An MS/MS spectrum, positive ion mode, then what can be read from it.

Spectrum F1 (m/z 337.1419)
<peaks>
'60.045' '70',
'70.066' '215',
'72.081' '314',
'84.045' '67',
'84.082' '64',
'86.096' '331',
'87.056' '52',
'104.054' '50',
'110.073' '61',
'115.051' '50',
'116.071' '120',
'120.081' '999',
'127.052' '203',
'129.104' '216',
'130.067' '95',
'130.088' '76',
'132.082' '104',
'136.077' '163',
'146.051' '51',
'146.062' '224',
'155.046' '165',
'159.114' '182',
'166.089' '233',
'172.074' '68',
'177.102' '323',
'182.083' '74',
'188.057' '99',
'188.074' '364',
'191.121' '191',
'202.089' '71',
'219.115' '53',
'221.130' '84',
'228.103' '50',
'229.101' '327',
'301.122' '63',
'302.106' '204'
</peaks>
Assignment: Best ion formula, uncertain: C16H21N2O6+. A better scan would help confirm this. tR 1.0 min.
Peak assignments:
  228.103 = C14H14NO2+
  177.102 = C10H13N2O+
  155.046 = C6H7N2O3+
  120.081 = C8H10N+
  116.071 = C5H10NO2+
  87.056 = C3H7N2O+
  86.096 = C5H12N+
  84.082 = C5H10N+
  84.045 = C4H6NO+
  72.081 = C4H10N+
  70.066 = C4H8N+
  60.045 = C2H6NO+

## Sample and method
Organism or sample type: Mus musculus
MS platform: Q-Exactive
Study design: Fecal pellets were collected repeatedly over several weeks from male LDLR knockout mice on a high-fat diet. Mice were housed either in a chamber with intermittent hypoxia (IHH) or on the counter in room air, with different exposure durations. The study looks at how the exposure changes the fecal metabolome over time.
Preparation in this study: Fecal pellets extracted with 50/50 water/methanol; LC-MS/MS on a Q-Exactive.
Time: collection 2
Medium: high-fat diet
Extract: 50/50 water/methanol
Material: feces
Dose: 8 weeks
Genotype: LDLR knockout
Setting: In chamber
Latitude and longitude as deposited: 32.84 N, 117.26 W
Cage: 2
Treatment: intermittent hypoxia (IHH)
Dataset: Mouse Fecal Metabolites
MassIVE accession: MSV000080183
